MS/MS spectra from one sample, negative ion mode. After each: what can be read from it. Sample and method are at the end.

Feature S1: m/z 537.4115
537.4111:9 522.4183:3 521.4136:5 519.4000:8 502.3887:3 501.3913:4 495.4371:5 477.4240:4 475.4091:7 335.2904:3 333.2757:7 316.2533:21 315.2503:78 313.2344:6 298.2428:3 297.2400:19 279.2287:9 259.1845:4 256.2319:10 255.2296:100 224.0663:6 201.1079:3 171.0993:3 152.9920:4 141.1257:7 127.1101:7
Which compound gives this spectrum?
Ion formula probably C32H57O6-. A better scan would help confirm this. Observed at 601 s. Energy setting: 41.
Assigned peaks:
  255.2296 C16H31O2-
  297.2400 C18H33O3-
  313.2344 C18H33O4-
  315.2503 C18H35O4-
  333.2757 C22H37O2-
  475.4091 C31H55O3- loss of CH2O3
  519.4000 C32H55O5- loss of H2O
  537.4111 C32H57O6- (precursor)

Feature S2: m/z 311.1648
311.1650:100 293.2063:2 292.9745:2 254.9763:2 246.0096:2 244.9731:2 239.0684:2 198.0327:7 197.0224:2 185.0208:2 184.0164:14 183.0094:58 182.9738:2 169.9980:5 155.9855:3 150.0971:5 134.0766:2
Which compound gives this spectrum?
Composition C17H27O3S-; not identified further. A better scan would help confirm this. Observed at 603 s. Energy setting: 22.

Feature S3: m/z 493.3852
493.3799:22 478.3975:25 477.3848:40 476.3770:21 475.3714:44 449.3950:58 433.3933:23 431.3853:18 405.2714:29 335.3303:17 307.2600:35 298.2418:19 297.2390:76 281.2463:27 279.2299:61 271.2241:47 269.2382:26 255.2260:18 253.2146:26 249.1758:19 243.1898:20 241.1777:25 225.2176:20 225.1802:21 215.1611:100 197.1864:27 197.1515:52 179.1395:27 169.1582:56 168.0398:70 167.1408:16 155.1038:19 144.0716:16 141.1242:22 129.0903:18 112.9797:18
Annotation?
Ion formula probably C30H53O5-. Much of the strong signal is not assigned to this ion. Observed at 603 s. Energy setting: 37.

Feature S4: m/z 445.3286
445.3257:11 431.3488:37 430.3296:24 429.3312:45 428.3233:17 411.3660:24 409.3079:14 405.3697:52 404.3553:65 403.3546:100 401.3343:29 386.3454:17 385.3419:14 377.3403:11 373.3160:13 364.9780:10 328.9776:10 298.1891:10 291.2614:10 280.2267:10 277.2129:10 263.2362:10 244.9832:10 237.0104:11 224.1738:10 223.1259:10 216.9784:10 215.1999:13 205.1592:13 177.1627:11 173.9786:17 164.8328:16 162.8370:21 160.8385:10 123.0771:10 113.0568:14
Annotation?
Ion formula probably C28H45O4-. Much of the strong signal is not assigned to this ion. Observed at 604 s. Energy setting: 33.

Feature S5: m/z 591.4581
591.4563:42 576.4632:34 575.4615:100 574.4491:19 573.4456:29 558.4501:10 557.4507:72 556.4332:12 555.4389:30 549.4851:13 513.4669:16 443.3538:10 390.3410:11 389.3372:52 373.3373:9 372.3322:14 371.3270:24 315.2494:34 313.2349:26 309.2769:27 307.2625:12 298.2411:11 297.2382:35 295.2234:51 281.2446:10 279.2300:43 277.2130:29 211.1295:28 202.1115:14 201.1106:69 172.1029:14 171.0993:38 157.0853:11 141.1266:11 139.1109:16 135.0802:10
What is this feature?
Ion formula probably C36H63O6-. A better scan would help confirm this. Much of the strong signal is not assigned to this ion. Observed at 604 s. Energy setting: 45.

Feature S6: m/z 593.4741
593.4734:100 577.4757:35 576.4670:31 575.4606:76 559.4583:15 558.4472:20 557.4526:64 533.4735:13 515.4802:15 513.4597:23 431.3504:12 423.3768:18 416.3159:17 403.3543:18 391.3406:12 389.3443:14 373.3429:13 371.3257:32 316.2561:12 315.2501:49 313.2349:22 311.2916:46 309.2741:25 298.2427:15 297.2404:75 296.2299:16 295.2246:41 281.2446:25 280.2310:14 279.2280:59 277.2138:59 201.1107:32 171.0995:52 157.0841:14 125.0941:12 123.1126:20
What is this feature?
Likely formula C36H66O6 ([M-H]-, ion C36H65O6-). A better scan would help confirm this. Observed at 604 s. Energy setting: 45.
Assigned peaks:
  201.1107 C10H17O4-
  277.2138 C18H29O2-
  281.2446 C18H33O2-
  295.2246 C18H31O3-
  297.2404 C18H33O3-
  311.2916 C20H39O2-
  313.2349 C18H33O4-
  315.2501 C18H35O4-
  373.3429 C26H45O-
  391.3406 C22H47O5-
  403.3543 C27H47O2-
  431.3504 C28H47O3-
  515.4802 C35H63O2- loss of CH2O4
  557.4526 C36H61O4- loss of 2 H2O
  575.4606 C36H63O5- loss of H2O
  593.4734 C36H65O6- (precursor)

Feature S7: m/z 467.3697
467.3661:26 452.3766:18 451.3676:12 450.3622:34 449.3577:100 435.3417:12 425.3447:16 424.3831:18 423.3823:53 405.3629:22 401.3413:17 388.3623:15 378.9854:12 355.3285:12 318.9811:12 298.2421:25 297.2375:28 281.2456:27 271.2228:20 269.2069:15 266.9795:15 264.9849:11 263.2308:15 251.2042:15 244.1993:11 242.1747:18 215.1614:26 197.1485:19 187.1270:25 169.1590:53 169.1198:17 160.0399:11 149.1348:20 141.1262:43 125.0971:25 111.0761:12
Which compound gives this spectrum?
Ion formula probably C28H51O5-. A better scan would help confirm this. Much of the strong signal is not assigned to this ion. Observed at 604 s. Energy setting: 35.

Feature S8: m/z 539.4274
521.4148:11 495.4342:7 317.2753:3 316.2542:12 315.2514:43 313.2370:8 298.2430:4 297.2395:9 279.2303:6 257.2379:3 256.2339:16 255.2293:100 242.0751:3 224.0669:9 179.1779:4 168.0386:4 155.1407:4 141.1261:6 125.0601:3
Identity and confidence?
Likely formula C32H60O6 ([M-H]-, ion C32H59O6-). A better scan would help confirm this. Observed at 606 s. Energy setting: 41.
Assigned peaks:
  255.2293 C16H31O2-
  279.2303 C18H31O2-
  297.2395 C18H33O3-
  313.2370 C18H33O4-
  315.2514 C18H35O4-
  521.4148 C32H57O5- loss of H2O

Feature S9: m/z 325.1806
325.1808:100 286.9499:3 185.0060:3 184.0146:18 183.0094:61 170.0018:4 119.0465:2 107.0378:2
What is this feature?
Probably not a sample metabolite as such: iron adduct ion, FeC12H33N2O4-. Observed at 606 s. Energy setting: 24.

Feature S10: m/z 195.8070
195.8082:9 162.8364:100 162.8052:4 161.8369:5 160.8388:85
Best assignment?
Likely inorganic or metal-containing ion. Observed at 606 s. Energy setting: 13.2.

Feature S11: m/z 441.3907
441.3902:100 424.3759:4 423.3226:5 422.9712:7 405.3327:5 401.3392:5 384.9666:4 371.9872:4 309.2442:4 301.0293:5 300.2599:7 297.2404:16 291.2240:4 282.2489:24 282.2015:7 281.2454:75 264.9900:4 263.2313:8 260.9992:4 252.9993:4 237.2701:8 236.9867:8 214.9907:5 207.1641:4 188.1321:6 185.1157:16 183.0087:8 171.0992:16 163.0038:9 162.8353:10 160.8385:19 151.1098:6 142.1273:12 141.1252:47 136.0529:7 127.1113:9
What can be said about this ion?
Ion formula probably C27H53O4-. Observed at 606 s. Energy setting: 33.

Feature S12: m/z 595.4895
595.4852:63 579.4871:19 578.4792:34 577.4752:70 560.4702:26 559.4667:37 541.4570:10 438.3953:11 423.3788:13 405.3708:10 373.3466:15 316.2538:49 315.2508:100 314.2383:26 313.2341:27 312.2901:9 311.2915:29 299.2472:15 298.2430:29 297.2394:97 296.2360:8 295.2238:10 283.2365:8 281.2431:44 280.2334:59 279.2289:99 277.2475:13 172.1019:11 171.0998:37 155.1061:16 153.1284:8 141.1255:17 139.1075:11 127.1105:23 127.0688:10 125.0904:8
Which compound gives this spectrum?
The ion at 297.2394 would be the monomer if this is a proton-bound dimer. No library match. No formula scored well. Neutral losses: 2 H2O to 559.4667, 3 H2O to 541.4570. Observed at 609 s. Energy setting: 45.

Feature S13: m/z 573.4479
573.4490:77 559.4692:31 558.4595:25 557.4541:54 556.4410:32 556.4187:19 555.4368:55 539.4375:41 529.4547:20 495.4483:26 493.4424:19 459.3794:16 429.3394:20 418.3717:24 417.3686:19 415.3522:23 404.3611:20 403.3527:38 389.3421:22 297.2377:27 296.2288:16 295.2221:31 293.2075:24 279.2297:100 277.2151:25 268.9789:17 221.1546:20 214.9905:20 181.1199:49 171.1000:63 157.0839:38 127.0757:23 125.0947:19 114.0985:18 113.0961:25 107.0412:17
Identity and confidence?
Ion formula probably C36H61O5-. A better scan would help confirm this. Much of the strong signal is not assigned to this ion. Observed at 612 s. Energy setting: 43.

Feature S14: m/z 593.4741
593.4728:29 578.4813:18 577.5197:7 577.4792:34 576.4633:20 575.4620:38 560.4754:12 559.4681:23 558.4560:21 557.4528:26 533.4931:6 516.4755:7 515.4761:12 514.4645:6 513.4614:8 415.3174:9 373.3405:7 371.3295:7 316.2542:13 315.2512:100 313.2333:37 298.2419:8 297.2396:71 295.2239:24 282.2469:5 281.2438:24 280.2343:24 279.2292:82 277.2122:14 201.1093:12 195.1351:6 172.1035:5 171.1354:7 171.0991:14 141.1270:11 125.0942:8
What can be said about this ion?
Likely formula C36H66O6 ([M-H]-, ion C36H65O6-). A better scan would help confirm this. Observed at 615 s. Energy setting: 45.
Assigned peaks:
  141.1270 C9H17O-
  279.2292 C18H31O2-
  295.2239 C18H31O3-
  297.2396 C18H33O3-
  315.2512 C18H35O4-
  371.3295 C26H43O-
  513.4614 C35H61O2- loss of CH4O4
  515.4761 C35H63O2- loss of CH2O4
  557.4528 C36H61O4- loss of 2 H2O
  575.4620 C36H63O5- loss of H2O
  593.4728 C36H65O6- (precursor)

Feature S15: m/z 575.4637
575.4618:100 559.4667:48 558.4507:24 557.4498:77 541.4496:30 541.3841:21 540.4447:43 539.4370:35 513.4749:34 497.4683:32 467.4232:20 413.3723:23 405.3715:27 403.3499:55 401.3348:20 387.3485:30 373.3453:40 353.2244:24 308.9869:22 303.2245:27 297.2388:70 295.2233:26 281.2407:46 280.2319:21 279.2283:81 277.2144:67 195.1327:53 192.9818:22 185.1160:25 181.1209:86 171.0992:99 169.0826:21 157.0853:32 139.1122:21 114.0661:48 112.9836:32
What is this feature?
Ion formula probably C36H63O5-. Another ion of the same compound would help confirm this. Much of the strong signal is not assigned to this ion. Observed at 615 s. Energy setting: 44.

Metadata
Species: Homo sapiens
MS platform: Agilent 6550 QTOF
Run details: clinical group: unexplained infertility; material: follicular fluid; method: RPLC negative mode; sample source: Follicular fluid; fertility status: UI
Dataset: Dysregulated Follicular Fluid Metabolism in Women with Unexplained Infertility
